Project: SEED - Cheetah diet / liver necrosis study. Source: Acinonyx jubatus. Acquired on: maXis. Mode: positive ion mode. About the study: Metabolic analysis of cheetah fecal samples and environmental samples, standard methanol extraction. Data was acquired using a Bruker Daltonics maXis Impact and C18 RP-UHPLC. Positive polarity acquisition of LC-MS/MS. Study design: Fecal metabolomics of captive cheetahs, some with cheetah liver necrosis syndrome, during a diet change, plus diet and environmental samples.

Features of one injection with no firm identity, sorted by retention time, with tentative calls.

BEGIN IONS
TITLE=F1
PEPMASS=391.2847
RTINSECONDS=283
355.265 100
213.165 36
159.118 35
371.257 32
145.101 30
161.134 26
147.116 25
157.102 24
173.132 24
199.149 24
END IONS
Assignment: C24H39O4+; most likely C24H38O4 as [M+H]+. No structure assigned. Class: Steroids and steroid derivatives.
Peak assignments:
145.101 C11H13+
147.116 C11H15+
157.102 C12H13+
173.132 C13H17+
199.149 C15H19+
213.165 C16H21+
355.265 C24H35O2+ loss of 2 H2O
Candidates, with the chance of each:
CC(CCC(=O)O)C1CCC2C3CC(=O)C4CC(O)CCC4(C)C3CCC12C as [M+H]+, p=0.16
3beta,7beta-Dihydroxychol-5-en-24-oic Acid, CC(CCC(=O)O)C1CCC2C3C(O)C=C4CC(O)CCC4(C)C3CCC12C as [M+H]+, p=0.06
Muricholic acid, CC(CCC(=O)O)C1CCC2C3C(O)C(O)C4CC(O)CCC4(C)C3CCC12C as [M+H-H2O]+, p=0.04
12alpha-hydroxy-3-oxo-5beta-cholan-24-oate, CC(CCC(=O)O)C1CCC2C3CCC4CC(=O)CCC4(C)C3CC(O)C12C as [M+H]+, p=0.04
not listed, p=0.70

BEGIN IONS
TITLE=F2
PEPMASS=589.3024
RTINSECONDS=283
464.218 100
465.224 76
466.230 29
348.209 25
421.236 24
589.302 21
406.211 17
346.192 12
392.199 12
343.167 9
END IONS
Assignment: C33H41N4O6+; most likely C33H40N4O6 as [M+H]+. No structure assigned. Class: Tetrapyrroles and derivatives.
Peak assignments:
343.167 C19H23N2O4+
346.192 C22H24N3O+
348.209 C24H28O2+•
406.211 C24H28N3O3+
421.236 C25H31N3O3+•
464.218 C26H30N3O5+
465.224 C26H31N3O5+•
589.302 C33H41N4O6+ (precursor)
Candidates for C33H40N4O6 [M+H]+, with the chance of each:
CC=C1C(=CC2=NC(=Cc3[nH]c(CC4NC(=O)C(CC)=C4C)c(C)c3CCC(=O)O)C(CCC(=O)O)=C2C)NC(=O)C1C (in silico), p=0.13
not listed, p=0.87

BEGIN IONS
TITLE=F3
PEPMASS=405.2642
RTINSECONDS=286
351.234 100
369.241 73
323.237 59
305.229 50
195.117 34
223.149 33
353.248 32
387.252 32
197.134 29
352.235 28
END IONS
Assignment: C24H37O5+; most likely C24H36O5 as [M+H]+. No structure assigned. Class: Steroids and steroid derivatives. This scan alone may not settle the call.
Peak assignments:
195.117 C15H15+
323.237 C23H31O+ loss of CH6O4
369.241 C24H33O3+ loss of 2 H2O
387.252 C24H35O4+ loss of H2O

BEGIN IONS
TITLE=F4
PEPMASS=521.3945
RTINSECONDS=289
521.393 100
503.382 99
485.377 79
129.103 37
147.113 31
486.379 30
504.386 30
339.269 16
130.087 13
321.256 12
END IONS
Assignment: Best ion formula, uncertain: C30H53N2O5+. This spectrum alone may not be enough to confirm it.

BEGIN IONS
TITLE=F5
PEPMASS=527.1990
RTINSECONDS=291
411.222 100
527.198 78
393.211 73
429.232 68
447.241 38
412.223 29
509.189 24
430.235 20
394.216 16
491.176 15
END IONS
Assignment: Precursor loses H2O to 509.189, 2 H2O to 491.176, SO3 to 447.241. Formula candidates: C23H35N4O6S2+ (score 0.15, explains 83%).

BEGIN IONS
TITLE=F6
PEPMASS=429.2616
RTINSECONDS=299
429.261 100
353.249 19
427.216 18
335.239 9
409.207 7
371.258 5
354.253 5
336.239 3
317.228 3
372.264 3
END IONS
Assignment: [M+Na]+ of C24H38O5; best candidate, uncertain: 7-Ketodeoxycholic acid, CC(CCC(=O)O)C1CCC2C3C(=O)CC4CC(O)CCC4(C)C3CC(O)C12C.

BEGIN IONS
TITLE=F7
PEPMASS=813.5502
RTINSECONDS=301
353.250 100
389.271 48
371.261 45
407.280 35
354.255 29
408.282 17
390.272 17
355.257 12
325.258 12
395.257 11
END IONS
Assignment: The ion is C48H77O10+. This scan alone may not settle the call.

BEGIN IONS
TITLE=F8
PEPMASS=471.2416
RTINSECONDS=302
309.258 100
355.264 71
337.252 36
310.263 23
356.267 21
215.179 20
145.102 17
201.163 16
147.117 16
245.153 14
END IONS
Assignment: C24H39O7S+; most likely C24H38O7S as [M+H]+. No structure assigned. Class: Steroids and steroid derivatives.
Peak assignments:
145.102 C11H13+
147.117 C11H15+
201.163 C15H21+
215.179 C16H23+
245.153 C16H21O2+
309.258 C23H33+
Candidates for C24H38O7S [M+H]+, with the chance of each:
CC(CCC(=O)O)C1CCC2C3CCC4CC(OS(=O)(=O)O)CCC4(C)C3CC(=O)C12C (in silico), p=0.13
not listed, p=0.87

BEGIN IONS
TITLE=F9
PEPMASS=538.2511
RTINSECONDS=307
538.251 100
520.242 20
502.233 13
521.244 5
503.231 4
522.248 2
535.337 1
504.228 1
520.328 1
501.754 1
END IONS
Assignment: Best ion formula, uncertain: C30H34F2N3O4+. This scan alone may not settle the call.

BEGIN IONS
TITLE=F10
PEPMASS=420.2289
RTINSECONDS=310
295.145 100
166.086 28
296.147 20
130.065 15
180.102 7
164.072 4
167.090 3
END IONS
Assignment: Best ion formula, uncertain: C25H30N3O3+.
Peak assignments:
130.065 C9H8N+
166.086 C9H12NO2+
180.102 C10H14NO2+
295.145 C18H19N2O2+

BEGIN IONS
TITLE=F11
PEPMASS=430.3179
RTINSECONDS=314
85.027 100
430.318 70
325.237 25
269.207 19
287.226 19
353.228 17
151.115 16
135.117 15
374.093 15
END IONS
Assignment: Best ion formula, uncertain: C23H44NO6+. This scan alone may not settle the call.
Peak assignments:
85.027 C4H5O2+
135.117 C10H15+
325.237 C19H33O4+
430.318 C23H44NO6+ (precursor)

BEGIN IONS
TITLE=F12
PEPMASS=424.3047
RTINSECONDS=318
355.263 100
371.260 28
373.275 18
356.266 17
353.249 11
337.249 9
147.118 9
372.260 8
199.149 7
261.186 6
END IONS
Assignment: Best ion formula, uncertain: C24H42NO5+. This scan alone may not settle the call.

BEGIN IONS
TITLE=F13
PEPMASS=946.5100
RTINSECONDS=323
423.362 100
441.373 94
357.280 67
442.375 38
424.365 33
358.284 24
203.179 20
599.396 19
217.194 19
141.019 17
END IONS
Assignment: Small ions: 141.019 C6H5O4+.

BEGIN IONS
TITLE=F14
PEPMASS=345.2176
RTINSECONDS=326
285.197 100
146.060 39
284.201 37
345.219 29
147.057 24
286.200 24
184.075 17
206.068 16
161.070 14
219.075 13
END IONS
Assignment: C20H29N2O3+; most likely C20H28N2O3 as [M+H]+. No structure assigned.
Peak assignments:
146.060 C9H8NO+
161.070 C9H9N2O+
184.075 C12H10NO+
206.068 C10H10N2O3+•
284.201 C19H26NO+ loss of CH3NO2
285.197 C18H25N2O+ loss of C2H4O2
345.219 C20H29N2O3+ (precursor)

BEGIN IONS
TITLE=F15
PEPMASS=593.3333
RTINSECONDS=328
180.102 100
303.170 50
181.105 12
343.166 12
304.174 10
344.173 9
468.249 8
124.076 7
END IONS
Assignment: [M+H]+ of C33H44N4O6; best candidate, uncertain: Urobilinogen, CCC1=C(C)C(Cc2[nH]c(Cc3[nH]c(CC4NC(=O)C(C)=C4CC)c(C)c3CCC(=O)O)c(CCC(=O)O)c2C)NC1=O. Class: Tetrapyrroles and derivatives.
Peak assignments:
124.076 C7H10NO+
180.102 C10H14NO2+
303.170 C17H23N2O3+
343.166 C19H23N2O4+
468.249 C26H34N3O5+
Candidates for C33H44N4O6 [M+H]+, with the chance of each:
Urobilinogen, CCC1=C(C)C(Cc2[nH]c(Cc3[nH]c(CC4NC(=O)C(C)=C4CC)c(C)c3CCC(=O)O)c(CCC(=O)O)c2C)NC1=O, p=0.65
CCC1=C(C)C(Cc2[nH]c(Cc3[nH]c(CC4NC(=O)C(CC)=C4C)c(C)c3CCC(=O)O)c(CCC(=O)O)c2C)NC1=O, p=0.06
not listed, p=0.29

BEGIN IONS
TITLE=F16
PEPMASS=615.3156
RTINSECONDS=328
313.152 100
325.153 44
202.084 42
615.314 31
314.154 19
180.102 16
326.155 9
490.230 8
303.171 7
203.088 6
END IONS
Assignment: [M+Na]+ of C33H44N4O6; best candidate, uncertain: Urobilinogen, CCC1=C(C)C(Cc2[nH]c(Cc3[nH]c(CC4NC(=O)C(C)=C4CC)c(C)c3CCC(=O)O)c(CCC(=O)O)c2C)NC1=O. Class: Tetrapyrroles and derivatives.
Peak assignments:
180.102 C10H14NO2+
202.084 C10H13NNaO2+
303.171 C17H23N2O3+
313.152 C16H22N2NaO3+
325.153 C17H22N2NaO3+
490.230 C26H33N3NaO5+
615.314 C33H44N4NaO6+ (precursor)
Candidates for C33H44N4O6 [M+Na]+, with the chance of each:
Urobilinogen, CCC1=C(C)C(Cc2[nH]c(Cc3[nH]c(CC4NC(=O)C(C)=C4CC)c(C)c3CCC(=O)O)c(CCC(=O)O)c2C)NC1=O, p=0.55
CCC1=C(C)C(Cc2[nH]c(Cc3[nH]c(CC4NC(=O)C(CC)=C4C)c(C)c3CCC(=O)O)c(CCC(=O)O)c2C)NC1=O, p=0.16
not listed, p=0.29

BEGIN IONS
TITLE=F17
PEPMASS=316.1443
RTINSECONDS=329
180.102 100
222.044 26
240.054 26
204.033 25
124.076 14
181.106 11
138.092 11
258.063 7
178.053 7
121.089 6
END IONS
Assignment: Reads as calcium adduct ion (CaC13H26NO5+).

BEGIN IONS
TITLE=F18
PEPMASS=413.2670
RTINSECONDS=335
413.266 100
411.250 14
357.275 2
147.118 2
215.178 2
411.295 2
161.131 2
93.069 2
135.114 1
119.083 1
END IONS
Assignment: The ion is C24H38NaO4+. This scan alone may not settle the call.

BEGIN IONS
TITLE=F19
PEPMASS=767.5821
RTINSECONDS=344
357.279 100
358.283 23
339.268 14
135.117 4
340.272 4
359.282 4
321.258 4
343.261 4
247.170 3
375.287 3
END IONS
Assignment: [M+H]+ of C48H78O7; a weak lead is CC(CCC(=O)OC1CCC2(C)C(CCC3C2CC(O)C2(C)C(C(C)CCC(=O)O)CCC32)C1)C1CCC2C3CCC4CC(O)CCC4(C)C3CC(O)C12C or something close to it. Class: Steroids and steroid derivatives.
Peak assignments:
135.117 C10H15+
339.268 C24H35O+
357.279 C24H37O2+
Candidates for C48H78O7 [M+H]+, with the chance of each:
CC(CCC(=O)OC1CCC2(C)C(C1)CC(O)C1C2CCC2(C)C(C(C)CCC(=O)O)CCC12)C1CCC2C3C(O)CC4CC(O)CCC4(C)C3CCC12C, p=0.12
CC(CCC(=O)OC1CCC2(C)C(CCC3C2CC(O)C2(C)C(C(C)CCC(=O)O)CCC32)C1)C1CCC2C3CCC4CC(O)CCC4(C)C3CC(O)C12C, p=0.08
CC(CCC(=O)O)C1CCC2C3C(O)CC4CC(OC(=O)CCC(C)C5CCC6C7CCC8CC(O)CCC8(C)C7CC(O)C56C)CCC4(C)C3CCC12C, p=0.03
CC(CCC(=O)OC1CCC2(C)C(C1)CC(O)C1C2CCC2(C)C(C(C)CCC(=O)O)CCC12)C1CCC2C3CC(O)C4CC(O)CCC4(C)C3CCC12C, p=0.03
CC(CCC(=O)OC1CC2CC(O)CCC2(C)C2CCC3(C)C(C(C)CCC(=O)O)CCC3C12)C1CCC2C3C(O)CC4CC(O)CCC4(C)C3CCC12C, p=0.03
not listed, p=0.71

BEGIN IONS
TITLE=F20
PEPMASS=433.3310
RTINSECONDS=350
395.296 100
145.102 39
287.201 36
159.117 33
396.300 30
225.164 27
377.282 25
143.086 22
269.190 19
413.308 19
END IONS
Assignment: The ion is C27H45O4+. Class: Steroids and steroid derivatives.
Peak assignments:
143.086 C11H11+
145.102 C11H13+
159.117 C12H15+
225.164 C17H21+
287.201 C19H27O2+

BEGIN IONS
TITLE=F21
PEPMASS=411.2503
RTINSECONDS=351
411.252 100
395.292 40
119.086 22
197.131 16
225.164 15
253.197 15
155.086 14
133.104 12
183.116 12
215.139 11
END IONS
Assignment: The ion is C24H36NaO4+. This scan alone may not settle the call.

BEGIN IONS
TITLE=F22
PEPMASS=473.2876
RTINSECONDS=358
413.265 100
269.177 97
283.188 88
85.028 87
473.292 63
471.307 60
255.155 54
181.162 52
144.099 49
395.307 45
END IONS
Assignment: Best ion formula, uncertain: C26H42NaO6+.

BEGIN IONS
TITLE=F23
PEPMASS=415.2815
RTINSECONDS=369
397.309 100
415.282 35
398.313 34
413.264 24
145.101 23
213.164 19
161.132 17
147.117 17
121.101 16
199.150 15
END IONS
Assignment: The ion is C24H40NaO4+. Possibly formed in the source.

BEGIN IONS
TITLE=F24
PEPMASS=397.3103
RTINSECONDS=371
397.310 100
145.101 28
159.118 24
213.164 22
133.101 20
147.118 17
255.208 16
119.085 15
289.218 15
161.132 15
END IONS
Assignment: C27H41O2+; most likely C27H44O4 as [M+H-2H2O]+. No structure assigned. Class: Steroids and steroid derivatives.
Peak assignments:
119.085 C9H11+
133.101 C10H13+
145.101 C11H13+
159.118 C12H15+
161.132 C12H17+
213.164 C16H21+
397.310 C27H41O2+ (precursor)

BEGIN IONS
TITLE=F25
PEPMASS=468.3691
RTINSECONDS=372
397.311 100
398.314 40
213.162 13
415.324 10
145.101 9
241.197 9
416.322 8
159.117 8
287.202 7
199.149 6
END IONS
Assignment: Likely trihydroxycholestanoic acid, CC(CCCC(C)C1CCC2C3C(O)CC4CC(O)CCC4(C)C3CC(O)C12C)C(=O)O or a close isomer (C27H46O5, [M+NH4]+). Class: Steroids and steroid derivatives. This scan alone may not settle the call.
Peak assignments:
145.101 C11H13+
159.117 C12H15+
397.311 C27H41O2+ loss of H9NO3
Candidates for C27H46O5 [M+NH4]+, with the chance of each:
trihydroxycholestanoic acid, CC(CCCC(C)C1CCC2C3C(O)CC4CC(O)CCC4(C)C3CC(O)C12C)C(=O)O, p=0.10
CCCC1C(O)C2C(CC(O)C3(C)C(C(C)CCC(=O)O)CCC23)C2(C)CCC(O)CC12, p=0.06
1beta,3alpha,7alpha-trihydroxy-5beta-cholestan-26-oic acid, CC(CCCC(C)C1CCC2C3C(O)CC4CC(O)CC(O)C4(C)C3CCC12C)C(=O)O, p=0.05
CC(CCCC(C)C1CC(O)C2C3C(O)CC4CC(O)CCC4(C)C3CCC12C)C(=O)O, p=0.04
not listed, p=0.75

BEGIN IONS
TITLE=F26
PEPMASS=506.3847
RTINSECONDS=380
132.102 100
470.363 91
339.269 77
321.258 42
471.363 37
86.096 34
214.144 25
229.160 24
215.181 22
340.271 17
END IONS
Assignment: Likely leucinodeoxycholic acid, CC(C)CC(NC(=O)CCC(C)C1CCC2C3CCC4CC(O)CCC4(C)C3CC(O)C12C)C(=O)O or a close isomer (C30H51NO5, [M+H]+). Class: Steroids and steroid derivatives.
Peak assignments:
86.096 C5H12N+
132.102 C6H14NO2+
214.144 C11H20NO3+
229.160 C16H21O+
470.363 C30H48NO3+ loss of 2 H2O
Candidates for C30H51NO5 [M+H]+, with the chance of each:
leucinodeoxycholic acid, CC(C)CC(NC(=O)CCC(C)C1CCC2C3CCC4CC(O)CCC4(C)C3CC(O)C12C)C(=O)O, p=0.75
Ile-DCA, CCC(C)C(NC(=O)CCC(C)C1CCC2C3CCC4CC(O)CCC4(C)C3CC(O)C12C)C(=O)O, p=0.03
not listed, p=0.22

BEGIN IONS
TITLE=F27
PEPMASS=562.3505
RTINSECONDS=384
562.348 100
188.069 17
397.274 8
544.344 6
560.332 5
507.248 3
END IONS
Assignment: Likely Phe-DCA, CC(CCC(=O)NC(Cc1ccccc1)C(=O)O)C1CCC2C3CCC4CC(O)CCC4(C)C3CC(O)C12C or a close isomer (C33H49NO5, [M+Na]+). Class: Steroids and steroid derivatives.
Peak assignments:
188.069 C9H11NNaO2+
397.274 C26H37O3+
562.348 C33H49NNaO5+ (precursor)
Candidates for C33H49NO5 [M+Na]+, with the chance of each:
Phe-DCA, CC(CCC(=O)NC(Cc1ccccc1)C(=O)O)C1CCC2C3CCC4CC(O)CCC4(C)C3CC(O)C12C, p=0.14
CC(CCC(=O)NC(Cc1ccccc1)C(=O)O)C1CCC2C3C(O)CC4CCCCC4(C)C3CC(O)C12C (in silico), p=0.03
not listed, p=0.83

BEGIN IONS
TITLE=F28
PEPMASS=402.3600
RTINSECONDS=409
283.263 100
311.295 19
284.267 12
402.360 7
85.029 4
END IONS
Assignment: Best ion formula, uncertain: C23H48NO4+. This scan alone may not settle the call.
Peak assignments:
283.263 C18H35O2+
311.295 C20H39O2+ loss of C3H9NO2
402.360 C23H48NO4+ (precursor)

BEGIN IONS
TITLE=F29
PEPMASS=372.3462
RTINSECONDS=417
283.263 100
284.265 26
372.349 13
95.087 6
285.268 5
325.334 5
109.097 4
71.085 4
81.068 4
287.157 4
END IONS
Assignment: Likely 2-hexadecanoyloxyethyl-(2-hydroxyethyl)-dimethylazanium, CCCCCCCCCCCCCCCC(=O)OCC[N+](C)(C)CCO or a close isomer (C22H46NO3, [M]+).
Peak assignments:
71.085 C5H11+
283.263 C18H35O2+ loss of C4H11NO
372.349 C22H46NO3+ (precursor)
Candidates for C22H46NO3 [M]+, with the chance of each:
2-hexadecanoyloxyethyl-(2-hydroxyethyl)-dimethylazanium, CCCCCCCCCCCCCCCC(=O)OCC[N+](C)(C)CCO, p=0.71
not listed, p=0.29

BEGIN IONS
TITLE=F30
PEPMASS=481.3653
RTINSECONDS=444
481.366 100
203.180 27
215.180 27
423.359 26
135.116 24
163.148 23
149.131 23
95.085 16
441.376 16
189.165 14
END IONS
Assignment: C30H50NaO3+; most likely C30H50O3 as [M+Na]+. No structure assigned.
Peak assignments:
95.085 C7H11+
135.116 C10H15+
163.148 C12H19+
203.180 C15H23+
215.180 C16H23+
423.359 C28H48NaO+ loss of C2H2O2
481.366 C30H50NaO3+ (precursor)
